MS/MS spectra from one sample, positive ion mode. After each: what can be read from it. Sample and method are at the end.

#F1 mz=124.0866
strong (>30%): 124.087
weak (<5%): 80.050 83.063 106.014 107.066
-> Best ion formula, uncertain: C6H10N3+. Elutes at 524 s.

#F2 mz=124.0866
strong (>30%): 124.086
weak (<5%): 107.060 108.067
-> Ion formula C6H10N3+; adduct and structure open. This scan alone may not settle the call. Elutes at 528 s.

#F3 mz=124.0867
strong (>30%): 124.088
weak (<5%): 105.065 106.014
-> Ion formula C6H10N3+; adduct and structure open. This scan alone may not settle the call. Elutes at 555 s.

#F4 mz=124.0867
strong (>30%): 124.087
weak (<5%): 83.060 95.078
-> Ion formula C6H10N3+; adduct and structure open. This scan alone may not settle the call. Confidence 0.97. Elutes at 557 s.
Peak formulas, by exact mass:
- 83.060: C4H7N2+ loss of C2H3N
- 124.087: C6H10N3+ precursor

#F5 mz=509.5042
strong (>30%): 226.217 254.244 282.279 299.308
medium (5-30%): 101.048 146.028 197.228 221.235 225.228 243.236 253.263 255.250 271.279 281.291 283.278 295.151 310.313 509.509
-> Ion formula C32H65N2O2+; adduct and structure open. This scan alone may not settle the call. Elutes at 561 s.

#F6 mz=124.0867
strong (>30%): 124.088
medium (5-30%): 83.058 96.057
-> Ion formula C6H10N3+; adduct and structure open. This scan alone may not settle the call. Elutes at 565 s.

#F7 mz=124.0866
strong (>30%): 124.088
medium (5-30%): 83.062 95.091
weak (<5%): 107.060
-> Best ion formula, uncertain: C6H10N3+. This scan alone may not settle the call. Elutes at 566 s.

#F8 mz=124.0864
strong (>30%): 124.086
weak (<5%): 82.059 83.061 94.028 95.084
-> Ion formula C6H10N3+; adduct and structure open. This scan alone may not settle the call. Elutes at 568 s.

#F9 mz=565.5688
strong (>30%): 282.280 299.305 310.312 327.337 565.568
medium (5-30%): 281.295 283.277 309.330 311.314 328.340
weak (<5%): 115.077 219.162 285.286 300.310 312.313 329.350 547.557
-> [M+H]+ of C36H72N2O2; probably N-[2-(hexadecanoylamino)ethyl]octadecanamide, CCCCCCCCCCCCCCCCCC(=O)NCCNC(=O)CCCCCCCCCCCCCCC or a near isomer. Confidence 0.72. Elutes at 571 s.
Chance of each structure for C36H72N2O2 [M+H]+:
- N-[2-(hexadecanoylamino)ethyl]octadecanamide, CCCCCCCCCCCCCCCCCC(=O)NCCNC(=O)CCCCCCCCCCCCCCC: 72%
- not listed: 28%
Peak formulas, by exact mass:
- 281.295: C18H37N2+
- 282.280: C18H36NO+
- 299.305: C18H39N2O+
- 310.312: C20H40NO+
- 327.337: C20H43N2O+
- 565.568: C36H73N2O2+ precursor

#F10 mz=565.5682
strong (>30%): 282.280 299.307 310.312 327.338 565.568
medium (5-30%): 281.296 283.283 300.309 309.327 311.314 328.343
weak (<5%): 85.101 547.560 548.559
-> [M+H]+ of C36H72N2O2; probably N-[2-(hexadecanoylamino)ethyl]octadecanamide, CCCCCCCCCCCCCCCCCC(=O)NCCNC(=O)CCCCCCCCCCCCCCC or a near isomer. Confidence 0.72. Elutes at 572 s.
Chance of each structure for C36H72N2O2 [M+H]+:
- N-[2-(hexadecanoylamino)ethyl]octadecanamide, CCCCCCCCCCCCCCCCCC(=O)NCCNC(=O)CCCCCCCCCCCCCCC: 72%
- not listed: 28%
Peak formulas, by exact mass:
- 281.296: C18H37N2+
- 282.280: C18H36NO+
- 299.307: C18H39N2O+
- 309.327: C20H41N2+
- 310.312: C20H40NO+
- 327.338: C20H43N2O+
- 565.568: C36H73N2O2+ precursor

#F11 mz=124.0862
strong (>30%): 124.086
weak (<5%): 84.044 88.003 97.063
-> Best ion formula, uncertain: C6H10N3+. This scan alone may not settle the call. Elutes at 580 s.

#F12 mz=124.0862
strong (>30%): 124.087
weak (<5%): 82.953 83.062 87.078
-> Ion formula C6H10N3+; adduct and structure open. This scan alone may not settle the call. Elutes at 581 s.

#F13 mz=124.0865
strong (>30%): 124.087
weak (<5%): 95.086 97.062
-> Best ion formula, uncertain: C6H10N3+. This scan alone may not settle the call. Elutes at 582 s.

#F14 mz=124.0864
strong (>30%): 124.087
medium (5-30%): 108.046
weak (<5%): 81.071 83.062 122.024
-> Best ion formula, uncertain: C6H10N3+. This scan alone may not settle the call. Elutes at 586 s.

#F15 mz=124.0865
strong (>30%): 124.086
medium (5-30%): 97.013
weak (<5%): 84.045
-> Best ion formula, uncertain: C6H10N3+. This scan alone may not settle the call. Elutes at 587 s.

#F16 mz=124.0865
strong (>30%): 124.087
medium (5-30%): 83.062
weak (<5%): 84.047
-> Ion formula C6H10N3+; adduct and structure open. This scan alone may not settle the call. Elutes at 589 s.

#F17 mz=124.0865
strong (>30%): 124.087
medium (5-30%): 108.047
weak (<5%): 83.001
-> Best ion formula, uncertain: C6H10N3+. This scan alone may not settle the call. Elutes at 590 s.

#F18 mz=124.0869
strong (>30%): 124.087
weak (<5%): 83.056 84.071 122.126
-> Ion C6H10N3+, likely [M+H]+ of C6H9N3; structure open. Elutes at 590 s.

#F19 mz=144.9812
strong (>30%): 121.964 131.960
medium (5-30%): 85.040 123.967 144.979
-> Likely inorganic or metal-containing ion. Confidence 0.80. Elutes at 593 s.

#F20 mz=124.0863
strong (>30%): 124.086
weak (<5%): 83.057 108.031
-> Ion formula C6H10N3+; adduct and structure open. This scan alone may not settle the call. Elutes at 593 s.

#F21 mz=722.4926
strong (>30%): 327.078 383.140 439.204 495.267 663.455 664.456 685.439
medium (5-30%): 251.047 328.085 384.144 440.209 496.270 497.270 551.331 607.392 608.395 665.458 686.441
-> Best ion formula, uncertain: C44H69NO5P+. Confidence 0.58. Elutes at 594 s.
Peak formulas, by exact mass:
- 251.047: C12H12O4P+
- 383.140: C22H24O4P+
- 439.204: C26H32O4P+
- 495.267: C30H40O4P+
- 551.331: C34H48O4P+ loss of C10H21NO
- 607.392: C38H56O4P+ loss of C6H13NO
- 663.455: C42H64O4P+ loss of C2H5NO

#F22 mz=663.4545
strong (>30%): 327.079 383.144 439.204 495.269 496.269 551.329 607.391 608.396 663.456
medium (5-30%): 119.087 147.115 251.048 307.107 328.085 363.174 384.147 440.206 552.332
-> Likely Tris(2,4-di-tert-butylphenyl)phosphate, CC(C)(C)c1ccc(OP(=O)(Oc2ccc(C(C)(C)C)cc2C(C)(C)C)Oc2ccc(C(C)(C)C)cc2C(C)(C)C)c(C(C)(C)C)c1 (C42H63O4P, [M+H]+). Elutes at 594 s.

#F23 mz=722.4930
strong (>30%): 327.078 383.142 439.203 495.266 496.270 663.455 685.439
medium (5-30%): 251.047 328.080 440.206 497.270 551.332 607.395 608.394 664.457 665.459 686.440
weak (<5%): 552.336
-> Best ion formula, uncertain: C44H69NO5P+. Confidence 0.58. Elutes at 595 s.
Peak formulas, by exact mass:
- 251.047: C12H12O4P+
- 327.078: C18H16O4P+
- 439.203: C26H32O4P+
- 495.266: C30H40O4P+
- 663.455: C42H64O4P+ loss of C2H5NO

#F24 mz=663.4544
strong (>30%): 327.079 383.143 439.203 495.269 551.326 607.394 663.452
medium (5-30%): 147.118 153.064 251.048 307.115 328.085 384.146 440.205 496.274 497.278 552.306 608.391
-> Likely Tris(2,4-di-tert-butylphenyl)phosphate, CC(C)(C)c1ccc(OP(=O)(Oc2ccc(C(C)(C)C)cc2C(C)(C)C)Oc2ccc(C(C)(C)C)cc2C(C)(C)C)c(C(C)(C)C)c1 (C42H63O4P, [M+H]+). Likely class: Organic phosphoric acids and derivatives. Confidence 0.79. Elutes at 595 s.
Chance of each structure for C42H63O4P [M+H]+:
- Tris(2,4-di-tert-butylphenyl)phosphate, CC(C)(C)c1ccc(OP(=O)(Oc2ccc(C(C)(C)C)cc2C(C)(C)C)Oc2ccc(C(C)(C)C)cc2C(C)(C)C)c(C(C)(C)C)c1: 79%
- not listed: 21%
Peak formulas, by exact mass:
- 147.118: C11H15+
- 439.203: C26H32O4P+
- 551.326: C34H48O4P+ loss of C8H16
- 607.394: C38H56O4P+ loss of C4H8
- 663.452: C42H64O4P+ precursor

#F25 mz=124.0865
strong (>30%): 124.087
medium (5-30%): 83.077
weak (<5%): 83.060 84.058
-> Best ion formula, uncertain: C6H10N3+. Elutes at 595 s.

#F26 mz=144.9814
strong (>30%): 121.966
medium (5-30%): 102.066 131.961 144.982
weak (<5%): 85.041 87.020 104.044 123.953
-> Best ion formula, uncertain: C2H7ClO3P+. This scan alone may not settle the call. Some main peaks are unassigned, so the spectrum may be mixed. Elutes at 598 s.
